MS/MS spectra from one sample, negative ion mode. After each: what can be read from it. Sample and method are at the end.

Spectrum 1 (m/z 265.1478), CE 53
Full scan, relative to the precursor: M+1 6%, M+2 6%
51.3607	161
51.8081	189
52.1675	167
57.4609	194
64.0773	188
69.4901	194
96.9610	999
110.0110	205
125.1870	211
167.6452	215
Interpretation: Ion C12H25O4S-, likely [M-H]- of C12H26O4S; structure open. Some main peaks are unassigned, so the spectrum may be mixed. Retention time: 1885 s.

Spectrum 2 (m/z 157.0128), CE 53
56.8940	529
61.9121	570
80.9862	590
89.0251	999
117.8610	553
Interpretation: Likely inorganic or metal-containing ion. Retention time: 1889 s.

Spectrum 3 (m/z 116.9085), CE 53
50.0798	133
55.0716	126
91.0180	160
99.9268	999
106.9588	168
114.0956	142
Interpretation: Likely inorganic or metal-containing ion. This scan alone may not settle the call. The spectrum may be mixed. Retention time: 1891 s.

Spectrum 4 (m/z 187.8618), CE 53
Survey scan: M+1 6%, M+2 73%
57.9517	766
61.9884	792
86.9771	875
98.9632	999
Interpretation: Likely inorganic or metal-containing ion. Retention time: 1899 s.

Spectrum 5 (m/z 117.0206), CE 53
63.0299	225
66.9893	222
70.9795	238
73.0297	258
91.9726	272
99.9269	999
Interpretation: Likely inorganic or metal-containing ion. This scan alone may not settle the call. The spectrum may be mixed. Retention time: 1899 s.

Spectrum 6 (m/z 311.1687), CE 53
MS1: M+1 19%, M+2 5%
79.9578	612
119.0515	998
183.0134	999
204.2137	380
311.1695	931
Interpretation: [M-H]- of C17H28O3S; a weak lead is C11-LAS, CCCCCCC(CCCC)c1ccc(S(=O)(=O)O)cc1 or something close to it. Class: Benzene and substituted derivatives. Retention time: 1899 s.
Fragment ions: 119.0515 C8H7O-; 183.0134 C8H7O3S-; 311.1695 precursor
Candidates for C17H28O3S [M-H]-, with the chance of each: C11-LAS, CCCCCCC(CCCC)c1ccc(S(=O)(=O)O)cc1, p=0.25; 4-undecan-3-ylbenzenesulfonic acid, CCCCCCCCC(CC)c1ccc(S(=O)(=O)O)cc1, p=0.10; 4-undecan-6-ylbenzenesulfonic acid, CCCCCC(CCCCC)c1ccc(S(=O)(=O)O)cc1, p=0.04; 4-undecan-2-ylbenzenesulfonic acid, CCCCCCCCCC(C)c1ccc(S(=O)(=O)O)cc1, p=0.04; something else, p=0.57

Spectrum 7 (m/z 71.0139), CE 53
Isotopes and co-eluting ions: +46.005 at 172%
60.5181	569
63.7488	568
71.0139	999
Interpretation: Ion formula probably C3H3O2-. Possibly formed in the source. Some main peaks are unassigned, so the spectrum may be mixed. Retention time: 1902 s.

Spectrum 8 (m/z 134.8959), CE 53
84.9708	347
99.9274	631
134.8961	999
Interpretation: Likely inorganic or metal-containing ion. The spectrum may be mixed. Retention time: 1906 s.

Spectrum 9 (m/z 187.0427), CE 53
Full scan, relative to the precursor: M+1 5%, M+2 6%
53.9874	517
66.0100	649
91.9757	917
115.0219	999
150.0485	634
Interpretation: Ion formula probably C8H11O3S-. This scan alone may not settle the call. Some main peaks are unassigned, so the spectrum may be mixed. Retention time: 1906 s.

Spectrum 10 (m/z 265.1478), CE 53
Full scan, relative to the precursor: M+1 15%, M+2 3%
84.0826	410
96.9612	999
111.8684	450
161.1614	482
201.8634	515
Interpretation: Ion formula probably C12H25O4S-. Some main peaks are unassigned, so the spectrum may be mixed. Retention time: 1910 s.

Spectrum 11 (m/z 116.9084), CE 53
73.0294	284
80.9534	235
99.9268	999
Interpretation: Likely inorganic or metal-containing ion. This scan alone may not settle the call. The spectrum may be mixed. Retention time: 1917 s.

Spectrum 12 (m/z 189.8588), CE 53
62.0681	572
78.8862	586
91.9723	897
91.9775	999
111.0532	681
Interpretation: Likely inorganic or metal-containing ion. Retention time: 1924 s.

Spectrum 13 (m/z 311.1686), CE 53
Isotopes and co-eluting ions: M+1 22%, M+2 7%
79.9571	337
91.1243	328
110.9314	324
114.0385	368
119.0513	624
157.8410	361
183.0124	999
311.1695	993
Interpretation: [M-H]- of C17H28O3S; a weak lead is C11-LAS, CCCCCCC(CCCC)c1ccc(S(=O)(=O)O)cc1 or something close to it. Retention time: 1924 s.
Fragment ions: 119.0513 C8H7O-; 183.0124 C8H7O3S-; 311.1695 precursor
Candidates for C17H28O3S [M-H]-, with the chance of each: 4-undecan-3-ylbenzenesulfonic acid, CCCCCCCCC(CC)c1ccc(S(=O)(=O)O)cc1, p=0.22; C11-LAS, CCCCCCC(CCCC)c1ccc(S(=O)(=O)O)cc1, p=0.06; 4-undecylbenzenesulfonic acid, CCCCCCCCCCCc1ccc(S(=O)(=O)O)cc1, p=0.05; 4-undecan-6-ylbenzenesulfonic acid, CCCCCC(CCCCC)c1ccc(S(=O)(=O)O)cc1, p=0.03; something else, p=0.64

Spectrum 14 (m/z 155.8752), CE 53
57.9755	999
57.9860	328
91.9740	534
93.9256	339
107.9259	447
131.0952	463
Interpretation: Likely inorganic or metal-containing ion. Retention time: 1935 s.

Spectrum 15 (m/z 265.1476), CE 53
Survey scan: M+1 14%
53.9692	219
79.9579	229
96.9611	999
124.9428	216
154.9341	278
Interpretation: Ion C12H25O4S-, likely [M-H]- of C12H26O4S; structure open. Class: Organic sulfuric acids and derivatives. Retention time: 1935 s.
Fragment ions: 96.9611 HO4S-
Candidates for C12H26O4S [M-H]-, with the chance of each: Dodecyl sulfate, CCCCCCCCCCCCOS(=O)(=O)O, p=0.30; 2-butyloctyl hydrogen sulfate, CCCCCCC(CCCC)COS(=O)(=O)O, p=0.03; something else, p=0.67

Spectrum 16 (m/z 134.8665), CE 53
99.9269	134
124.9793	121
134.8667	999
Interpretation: Likely inorganic or metal-containing ion. This scan alone may not settle the call. Retention time: 1937 s.

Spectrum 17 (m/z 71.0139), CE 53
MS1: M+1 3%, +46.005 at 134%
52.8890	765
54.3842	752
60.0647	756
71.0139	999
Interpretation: Ion formula probably C3H3O2-. Another ion of the same compound would help confirm this. Some main peaks are unassigned, so the spectrum may be mixed. Retention time: 1938 s.

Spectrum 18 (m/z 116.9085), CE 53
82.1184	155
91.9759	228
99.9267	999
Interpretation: Likely inorganic or metal-containing ion. This scan alone may not settle the call. The spectrum may be mixed. Retention time: 1941 s.

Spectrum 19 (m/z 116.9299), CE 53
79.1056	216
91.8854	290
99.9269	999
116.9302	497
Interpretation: Likely inorganic or metal-containing ion. This scan alone may not settle the call. The spectrum may be mixed. Retention time: 1945 s.

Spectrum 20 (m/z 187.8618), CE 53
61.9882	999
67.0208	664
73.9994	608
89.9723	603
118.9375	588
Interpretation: Likely inorganic or metal-containing ion. This scan alone may not settle the call. Retention time: 1948 s.

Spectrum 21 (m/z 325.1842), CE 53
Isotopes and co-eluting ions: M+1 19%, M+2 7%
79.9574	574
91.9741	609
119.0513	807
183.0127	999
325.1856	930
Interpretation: Ion formula probably C18H29O3S-. Retention time: 1949 s.
Fragment ions: 119.0513 C8H7O-; 183.0127 C8H7O3S-; 325.1856 precursor
Candidates for C18H30O3S [M-H]-, with the chance of each: Dodecylbenzenesulfonic acid, CCCCCCCCCCCCc1ccc(S(=O)(=O)O)cc1, p=0.25; 4-dodecan-3-ylbenzenesulfonic acid, CCCCCCCCCC(CC)c1ccc(S(=O)(=O)O)cc1, p=0.09; 4-dodecan-2-ylbenzenesulfonic acid, CCCCCCCCCCC(C)c1ccc(S(=O)(=O)O)cc1, p=0.06; 4-dodecan-4-ylbenzenesulfonic acid, CCCCCCCCC(CCC)c1ccc(S(=O)(=O)O)cc1, p=0.04; 4-dodecan-5-ylbenzenesulfonic acid, CCCCCCCC(CCCC)c1ccc(S(=O)(=O)O)cc1, p=0.03; something else, p=0.53

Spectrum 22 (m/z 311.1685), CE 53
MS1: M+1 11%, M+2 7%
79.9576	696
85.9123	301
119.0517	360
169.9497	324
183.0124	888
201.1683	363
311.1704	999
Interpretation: [M-H]- of C17H28O3S; probably C11-LAS, CCCCCCC(CCCC)c1ccc(S(=O)(=O)O)cc1 or a near isomer. Retention time: 1949 s.
Fragment ions: 183.0124 C8H7O3S-; 311.1704 precursor
Candidates for C17H28O3S [M-H]-, with the chance of each: 4-undecan-3-ylbenzenesulfonic acid, CCCCCCCCC(CC)c1ccc(S(=O)(=O)O)cc1, p=0.10; C11-LAS, CCCCCCC(CCCC)c1ccc(S(=O)(=O)O)cc1, p=0.07; 4-undecan-6-ylbenzenesulfonic acid, CCCCCC(CCCCC)c1ccc(S(=O)(=O)O)cc1, p=0.05; 4-undecan-2-ylbenzenesulfonic acid, CCCCCCCCCC(C)c1ccc(S(=O)(=O)O)cc1, p=0.04; something else, p=0.74

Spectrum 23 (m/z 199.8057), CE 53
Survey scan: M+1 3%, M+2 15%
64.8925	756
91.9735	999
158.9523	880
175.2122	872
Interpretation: Likely inorganic or metal-containing ion. Retention time: 1952 s.

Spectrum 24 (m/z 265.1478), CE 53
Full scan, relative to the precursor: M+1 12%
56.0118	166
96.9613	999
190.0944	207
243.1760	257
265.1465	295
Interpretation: Ion formula probably C12H25O4S-. Retention time: 1959 s.
Fragment ions: 96.9613 HO4S-; 265.1465 precursor
Candidates for C12H26O4S [M-H]-, with the chance of each: Dodecyl sulfate, CCCCCCCCCCCCOS(=O)(=O)O, p=0.30; something else, p=0.70

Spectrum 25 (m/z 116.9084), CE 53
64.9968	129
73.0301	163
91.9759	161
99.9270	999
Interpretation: Likely inorganic or metal-containing ion. This scan alone may not settle the call. The spectrum may be mixed. Retention time: 1966 s.

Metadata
Source: Rattus norvegicus
MS platform: Thermo Q Exactive Orbitrap
Dose: 15 mg/kg/day
Material: serum
Health: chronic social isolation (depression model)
Time: 3 weeks treatment
Treatment: fluoxetine
This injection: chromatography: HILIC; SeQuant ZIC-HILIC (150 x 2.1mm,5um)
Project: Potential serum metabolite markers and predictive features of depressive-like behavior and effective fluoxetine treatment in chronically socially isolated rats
